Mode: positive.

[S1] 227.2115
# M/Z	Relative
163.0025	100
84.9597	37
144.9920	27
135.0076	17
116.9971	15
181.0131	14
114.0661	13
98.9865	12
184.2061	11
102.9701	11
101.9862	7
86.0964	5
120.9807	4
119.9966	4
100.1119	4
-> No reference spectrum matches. No formula scored well. Neutral losses: HNCO to 184.2061. Eluted at 317 s.

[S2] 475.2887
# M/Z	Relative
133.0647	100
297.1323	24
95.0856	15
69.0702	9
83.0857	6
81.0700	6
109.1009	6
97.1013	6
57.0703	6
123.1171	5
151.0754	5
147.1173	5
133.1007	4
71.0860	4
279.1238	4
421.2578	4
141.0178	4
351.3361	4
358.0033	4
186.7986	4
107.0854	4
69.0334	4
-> Ion formula probably C24H43O9+. Another ion of the same compound would help confirm this. Estimated probability 0.55. Eluted at 313 s.
Fragment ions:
  57.0703 C4H9+
  69.0702 C5H9+
  71.0860 C5H11+
  81.0700 C6H9+
  83.0857 C6H11+
  95.0856 C7H11+
  97.1013 C7H13+
  109.1009 C8H13+
  123.1171 C9H15+
  133.0647 C9H9O+
  133.1007 C10H13+
  147.1173 C11H15+
  151.0754 C9H11O2+
  421.2578 C24H37O6+ loss of 3 H2O

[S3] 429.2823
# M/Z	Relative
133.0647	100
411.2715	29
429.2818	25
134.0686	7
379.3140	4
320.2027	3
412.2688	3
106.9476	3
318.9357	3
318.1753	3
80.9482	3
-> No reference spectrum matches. No formula scored well. Neutral losses: H2O to 411.2715. Eluted at 309 s.

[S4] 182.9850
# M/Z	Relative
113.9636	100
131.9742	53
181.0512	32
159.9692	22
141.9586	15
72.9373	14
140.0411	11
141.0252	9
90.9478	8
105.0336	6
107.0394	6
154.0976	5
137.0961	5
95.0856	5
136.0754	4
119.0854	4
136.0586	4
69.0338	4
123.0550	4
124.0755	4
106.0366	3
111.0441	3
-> Likely inorganic or metal-containing ion. A better scan would help confirm this. Estimated probability 0.78. Eluted at 305 s.

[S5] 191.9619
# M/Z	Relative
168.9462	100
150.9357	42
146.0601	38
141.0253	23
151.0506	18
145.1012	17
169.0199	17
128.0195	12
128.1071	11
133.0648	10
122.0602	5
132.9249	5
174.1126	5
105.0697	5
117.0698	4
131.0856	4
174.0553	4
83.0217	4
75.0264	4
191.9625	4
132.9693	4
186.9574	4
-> Probably not a sample metabolite as such: iron adduct ion, FeC3H7N3OCl+. Estimated probability 0.85. Eluted at 299 s.

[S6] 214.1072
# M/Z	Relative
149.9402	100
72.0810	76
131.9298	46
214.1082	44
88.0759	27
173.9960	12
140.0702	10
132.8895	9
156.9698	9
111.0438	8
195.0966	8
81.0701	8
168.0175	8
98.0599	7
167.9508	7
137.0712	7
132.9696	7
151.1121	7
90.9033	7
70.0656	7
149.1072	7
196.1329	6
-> Ion formula probably C10H16NO4+. Eluted at 301 s.

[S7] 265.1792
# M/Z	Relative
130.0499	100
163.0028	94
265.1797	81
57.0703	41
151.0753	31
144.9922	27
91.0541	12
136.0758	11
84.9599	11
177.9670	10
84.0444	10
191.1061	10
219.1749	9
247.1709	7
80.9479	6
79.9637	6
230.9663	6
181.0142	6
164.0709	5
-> Composition C16H25O3+; not identified further. A better scan would help confirm this. Some main peaks are unassigned, so the spectrum may be mixed. Eluted at 333 s.

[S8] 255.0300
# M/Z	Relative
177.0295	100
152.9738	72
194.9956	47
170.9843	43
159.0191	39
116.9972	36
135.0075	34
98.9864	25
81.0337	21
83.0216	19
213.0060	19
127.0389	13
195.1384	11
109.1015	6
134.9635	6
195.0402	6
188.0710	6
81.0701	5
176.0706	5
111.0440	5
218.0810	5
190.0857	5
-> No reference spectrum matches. No formula scored well. Eluted at 302 s.

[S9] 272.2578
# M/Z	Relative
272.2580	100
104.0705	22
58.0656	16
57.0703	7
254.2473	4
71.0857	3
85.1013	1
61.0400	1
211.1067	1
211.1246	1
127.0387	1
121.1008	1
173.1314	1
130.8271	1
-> Likely 2-(Dodecyldimethylammonio)acetate, CCCCCCCCCCCC[N+](C)(C)CC(=O)[O-] or a close isomer (C16H33NO2, [M+H]+). Likely class: Carboxylic acids and derivatives. Estimated probability 0.82. Eluted at 311 s.
Fragment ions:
  57.0703 C4H9+
  58.0656 C3H8N+
  71.0857 C5H11+
  85.1013 C6H13+
  104.0705 C4H10NO2+
  254.2473 C16H32NO+ loss of H2O
  272.2580 C16H34NO2+ (precursor)
Candidates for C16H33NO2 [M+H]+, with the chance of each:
  2-(Dodecyldimethylammonio)acetate, CCCCCCCCCCCC[N+](C)(C)CC(=O)[O-] (0.82)
  none of these (0.18)

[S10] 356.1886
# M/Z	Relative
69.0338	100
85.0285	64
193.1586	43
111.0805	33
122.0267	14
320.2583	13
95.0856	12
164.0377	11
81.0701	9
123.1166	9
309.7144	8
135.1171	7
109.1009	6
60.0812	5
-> Ion formula probably C18H30NO4S+. Estimated probability 0.51. Eluted at 304 s.
Fragment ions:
  60.0812 C3H10N+
  69.0338 C4H5O+
  81.0701 C6H9+
  85.0285 C4H5O2+
  95.0856 C7H11+
  109.1009 C8H13+
  111.0805 C7H11O+
  122.0267 C3H8NO2S+
  123.1166 C9H15+
  135.1171 C10H15+
  164.0377 C5H10NO3S+
  193.1586 C13H21O+

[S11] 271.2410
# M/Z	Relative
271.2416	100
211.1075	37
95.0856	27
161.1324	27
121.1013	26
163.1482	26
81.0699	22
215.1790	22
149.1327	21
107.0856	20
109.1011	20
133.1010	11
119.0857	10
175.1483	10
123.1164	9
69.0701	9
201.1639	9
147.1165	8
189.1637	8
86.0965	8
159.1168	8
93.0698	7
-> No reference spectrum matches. No formula scored well. Neutral losses: C4H8 to 215.1790. Small ions: 163.1482 C12H19+, 161.1324 C12H17+, 159.1168 C12H15+, 149.1327 C11H17+, 147.1165 C11H15+, 133.1010 C10H13+, 123.1164 C9H15+, 121.1013 C9H13+, 119.0857 C9H11+, 109.1011 C8H13+, 107.0856 C8H11+, 95.0856 C7H11+, 93.0698 C7H9+, 81.0699 C6H9+, 69.0701 C5H9+. Eluted at 316 s.

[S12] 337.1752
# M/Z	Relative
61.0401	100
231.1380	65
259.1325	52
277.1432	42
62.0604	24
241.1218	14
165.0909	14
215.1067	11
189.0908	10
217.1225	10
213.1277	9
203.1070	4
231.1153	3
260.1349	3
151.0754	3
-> Ion formula probably C20H26NaO3+. Another ion of the same compound would help confirm this. Some main peaks are unassigned, so the spectrum may be mixed. Eluted at 300 s.

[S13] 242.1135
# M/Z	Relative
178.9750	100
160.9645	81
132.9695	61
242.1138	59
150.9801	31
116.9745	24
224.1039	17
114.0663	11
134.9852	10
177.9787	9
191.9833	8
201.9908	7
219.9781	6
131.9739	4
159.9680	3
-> Likely inorganic or metal-containing ion. Estimated probability 0.80. Eluted at 333 s.

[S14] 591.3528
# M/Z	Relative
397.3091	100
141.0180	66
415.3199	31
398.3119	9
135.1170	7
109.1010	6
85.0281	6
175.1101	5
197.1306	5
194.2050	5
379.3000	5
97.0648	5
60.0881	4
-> Likely formula C33H50O9 ([M+H]+, ion C33H51O9+). Likely class: Steroids and steroid derivatives. Estimated probability 0.77. Eluted at 326 s.
Fragment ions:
  85.0281 C4H5O2+
  97.0648 C6H9O+
  109.1010 C8H13+
  135.1170 C10H15+
  141.0180 C6H5O4+
  379.3000 C27H39O+
  397.3091 C27H41O2+
  415.3199 C27H43O3+

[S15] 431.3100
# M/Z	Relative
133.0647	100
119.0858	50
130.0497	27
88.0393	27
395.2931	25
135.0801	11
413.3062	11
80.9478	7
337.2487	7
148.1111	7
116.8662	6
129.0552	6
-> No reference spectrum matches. Formula candidates: C22H43N2O6+ 0.40. Small ions: 135.0801 C9H11O+, 130.0497 C5H8NO3+, 129.0552 C6H9O3+, 119.0858 C9H11+, 88.0393 C3H6NO2+. Eluted at 316 s.

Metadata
Source: Homo sapiens
Instrument: Q Exactive
Preparation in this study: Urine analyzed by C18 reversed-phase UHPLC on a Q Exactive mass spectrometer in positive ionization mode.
Sample metadata: material: urine; method: C18 RP-UHPLC positive mode, Q Exactive; clinical group: healthy
Dataset: SEED Grants - - Urine
Keywords: GNPS, Urine, SEED Grants, Metabolomics
MassIVE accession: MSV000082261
